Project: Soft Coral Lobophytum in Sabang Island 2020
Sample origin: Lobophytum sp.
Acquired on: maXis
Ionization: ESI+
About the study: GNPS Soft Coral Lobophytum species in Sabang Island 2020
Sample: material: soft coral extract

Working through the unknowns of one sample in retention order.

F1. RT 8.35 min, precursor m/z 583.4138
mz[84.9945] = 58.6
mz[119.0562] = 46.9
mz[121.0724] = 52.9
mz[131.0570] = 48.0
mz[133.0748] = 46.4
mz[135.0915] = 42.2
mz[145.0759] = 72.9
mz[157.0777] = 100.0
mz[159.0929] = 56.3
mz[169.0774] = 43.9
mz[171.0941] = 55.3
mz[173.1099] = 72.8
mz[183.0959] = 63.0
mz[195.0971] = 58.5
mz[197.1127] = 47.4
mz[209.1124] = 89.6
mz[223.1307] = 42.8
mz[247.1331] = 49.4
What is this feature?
Fragments with one fitting formula: 145.0759 C9H9N2+, 135.0915 C8H11N2+.

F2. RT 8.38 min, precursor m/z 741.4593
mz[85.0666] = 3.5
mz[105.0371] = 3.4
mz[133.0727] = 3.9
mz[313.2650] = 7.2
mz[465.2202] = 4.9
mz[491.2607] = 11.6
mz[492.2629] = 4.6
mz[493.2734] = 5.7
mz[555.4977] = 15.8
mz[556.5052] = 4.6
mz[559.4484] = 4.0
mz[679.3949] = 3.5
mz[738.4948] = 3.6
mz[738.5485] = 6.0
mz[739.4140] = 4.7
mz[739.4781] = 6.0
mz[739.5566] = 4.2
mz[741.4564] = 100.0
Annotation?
No confident match or formula.

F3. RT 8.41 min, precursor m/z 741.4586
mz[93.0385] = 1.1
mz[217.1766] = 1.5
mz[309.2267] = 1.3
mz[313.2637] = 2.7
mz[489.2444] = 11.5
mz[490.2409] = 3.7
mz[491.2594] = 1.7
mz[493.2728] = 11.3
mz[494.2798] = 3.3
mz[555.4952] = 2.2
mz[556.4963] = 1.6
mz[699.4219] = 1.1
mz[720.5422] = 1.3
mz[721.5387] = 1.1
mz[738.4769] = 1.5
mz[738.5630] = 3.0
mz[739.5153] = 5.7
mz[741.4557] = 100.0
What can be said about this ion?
Not annotated.

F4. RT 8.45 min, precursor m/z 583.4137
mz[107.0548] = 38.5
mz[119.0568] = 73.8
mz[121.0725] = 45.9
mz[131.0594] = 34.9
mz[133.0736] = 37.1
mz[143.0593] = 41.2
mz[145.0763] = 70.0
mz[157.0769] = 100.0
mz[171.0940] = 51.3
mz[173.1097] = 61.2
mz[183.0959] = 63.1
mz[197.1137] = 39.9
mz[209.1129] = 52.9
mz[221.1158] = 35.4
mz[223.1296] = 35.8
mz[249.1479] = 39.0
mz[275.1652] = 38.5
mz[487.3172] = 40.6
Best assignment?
Fragments with one fitting formula: 145.0763 C9H9N2+.

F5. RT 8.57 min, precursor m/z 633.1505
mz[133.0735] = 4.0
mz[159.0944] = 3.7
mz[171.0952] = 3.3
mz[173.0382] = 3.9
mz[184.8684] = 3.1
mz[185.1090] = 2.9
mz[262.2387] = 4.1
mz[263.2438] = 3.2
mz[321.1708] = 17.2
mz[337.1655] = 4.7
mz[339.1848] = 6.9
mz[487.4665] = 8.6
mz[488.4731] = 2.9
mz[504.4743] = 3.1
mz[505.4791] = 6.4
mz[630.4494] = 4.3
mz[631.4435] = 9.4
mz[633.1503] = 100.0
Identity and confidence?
Not annotated.

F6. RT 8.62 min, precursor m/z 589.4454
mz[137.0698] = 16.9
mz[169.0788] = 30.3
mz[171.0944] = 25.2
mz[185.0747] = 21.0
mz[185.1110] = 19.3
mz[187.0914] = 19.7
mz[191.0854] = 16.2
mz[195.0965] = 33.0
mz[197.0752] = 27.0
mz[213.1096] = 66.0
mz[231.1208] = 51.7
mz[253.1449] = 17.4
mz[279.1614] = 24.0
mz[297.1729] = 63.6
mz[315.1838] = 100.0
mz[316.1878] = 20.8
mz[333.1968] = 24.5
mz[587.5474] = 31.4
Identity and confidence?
Not annotated.

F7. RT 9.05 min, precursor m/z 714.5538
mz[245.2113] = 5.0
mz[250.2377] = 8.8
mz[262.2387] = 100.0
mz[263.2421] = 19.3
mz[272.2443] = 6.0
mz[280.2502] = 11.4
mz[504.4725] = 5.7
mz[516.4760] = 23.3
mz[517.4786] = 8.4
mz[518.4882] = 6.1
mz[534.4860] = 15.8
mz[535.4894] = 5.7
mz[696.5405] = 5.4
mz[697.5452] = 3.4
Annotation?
Best ion formula, uncertain: C40H76NO9+.

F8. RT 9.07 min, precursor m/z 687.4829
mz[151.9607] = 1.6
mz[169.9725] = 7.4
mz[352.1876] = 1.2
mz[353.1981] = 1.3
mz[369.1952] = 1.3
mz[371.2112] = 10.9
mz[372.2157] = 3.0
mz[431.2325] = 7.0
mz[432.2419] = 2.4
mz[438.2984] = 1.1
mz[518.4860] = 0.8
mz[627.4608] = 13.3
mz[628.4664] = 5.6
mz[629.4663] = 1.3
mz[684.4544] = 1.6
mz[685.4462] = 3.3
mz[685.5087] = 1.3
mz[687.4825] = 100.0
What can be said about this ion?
Best ion formula, uncertain: C39H68NaO8+.

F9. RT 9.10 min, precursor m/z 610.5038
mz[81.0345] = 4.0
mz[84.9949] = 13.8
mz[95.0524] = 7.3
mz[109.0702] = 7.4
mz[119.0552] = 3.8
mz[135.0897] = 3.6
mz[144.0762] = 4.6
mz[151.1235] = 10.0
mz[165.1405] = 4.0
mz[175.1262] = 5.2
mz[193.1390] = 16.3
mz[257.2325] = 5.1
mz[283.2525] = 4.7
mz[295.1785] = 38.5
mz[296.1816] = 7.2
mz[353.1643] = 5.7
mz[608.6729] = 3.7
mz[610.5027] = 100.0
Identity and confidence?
No confident match or formula.

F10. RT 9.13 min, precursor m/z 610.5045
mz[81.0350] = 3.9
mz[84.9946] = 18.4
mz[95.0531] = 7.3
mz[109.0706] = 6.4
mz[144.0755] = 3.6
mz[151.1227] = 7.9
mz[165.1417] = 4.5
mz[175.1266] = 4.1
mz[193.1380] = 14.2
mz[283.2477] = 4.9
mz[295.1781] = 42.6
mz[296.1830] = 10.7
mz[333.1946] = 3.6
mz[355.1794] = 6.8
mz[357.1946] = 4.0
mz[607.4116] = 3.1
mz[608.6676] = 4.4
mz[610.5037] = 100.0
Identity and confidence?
Fragments with one fitting formula: 151.1227 C9H15N2+.

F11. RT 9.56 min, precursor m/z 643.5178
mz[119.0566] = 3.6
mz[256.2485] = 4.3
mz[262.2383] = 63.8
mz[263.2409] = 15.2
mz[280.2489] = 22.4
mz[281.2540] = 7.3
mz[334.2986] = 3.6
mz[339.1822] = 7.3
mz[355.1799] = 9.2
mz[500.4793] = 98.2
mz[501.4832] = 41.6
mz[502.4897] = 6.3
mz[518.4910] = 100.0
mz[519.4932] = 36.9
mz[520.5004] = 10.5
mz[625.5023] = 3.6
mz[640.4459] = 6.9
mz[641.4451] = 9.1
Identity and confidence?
Best ion formula, uncertain: C36H72N2O5P+. Another ion of the same compound would help confirm this.

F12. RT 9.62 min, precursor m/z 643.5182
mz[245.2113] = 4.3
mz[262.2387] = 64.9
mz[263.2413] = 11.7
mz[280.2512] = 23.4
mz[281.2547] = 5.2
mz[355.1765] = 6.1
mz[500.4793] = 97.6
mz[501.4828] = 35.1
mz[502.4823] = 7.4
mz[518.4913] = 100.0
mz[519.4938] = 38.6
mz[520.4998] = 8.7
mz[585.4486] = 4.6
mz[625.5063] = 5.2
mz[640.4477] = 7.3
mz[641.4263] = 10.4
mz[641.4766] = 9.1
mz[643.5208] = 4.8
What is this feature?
Best ion formula, uncertain: C36H72N2O5P+. Another ion of the same compound would help confirm this.

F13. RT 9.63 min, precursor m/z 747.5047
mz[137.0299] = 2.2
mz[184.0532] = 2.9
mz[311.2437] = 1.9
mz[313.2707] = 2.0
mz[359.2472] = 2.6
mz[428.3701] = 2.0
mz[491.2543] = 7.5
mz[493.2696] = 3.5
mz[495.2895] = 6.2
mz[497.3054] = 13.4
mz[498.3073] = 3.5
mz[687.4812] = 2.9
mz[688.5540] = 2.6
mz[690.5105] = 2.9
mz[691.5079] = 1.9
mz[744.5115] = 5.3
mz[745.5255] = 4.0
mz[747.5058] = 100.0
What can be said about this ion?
Neutral losses: C2H4O2 to 687.4812.

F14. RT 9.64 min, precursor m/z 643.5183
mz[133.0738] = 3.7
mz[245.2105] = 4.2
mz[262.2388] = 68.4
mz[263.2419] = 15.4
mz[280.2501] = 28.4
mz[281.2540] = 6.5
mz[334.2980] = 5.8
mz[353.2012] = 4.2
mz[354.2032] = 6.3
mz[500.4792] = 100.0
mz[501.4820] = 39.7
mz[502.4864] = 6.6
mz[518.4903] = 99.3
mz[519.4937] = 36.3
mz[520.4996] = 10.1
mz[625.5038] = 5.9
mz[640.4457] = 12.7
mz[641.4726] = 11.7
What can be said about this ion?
Best ion formula, uncertain: C36H72N2O5P+. Another ion of the same compound would help confirm this.

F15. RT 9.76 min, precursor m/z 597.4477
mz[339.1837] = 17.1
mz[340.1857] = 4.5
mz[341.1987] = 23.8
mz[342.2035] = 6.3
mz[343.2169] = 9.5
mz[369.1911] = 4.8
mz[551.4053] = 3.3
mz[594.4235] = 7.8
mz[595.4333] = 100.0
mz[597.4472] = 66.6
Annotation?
Formula candidates: C33H61N2O7+ (score 0.09, explains 44%).
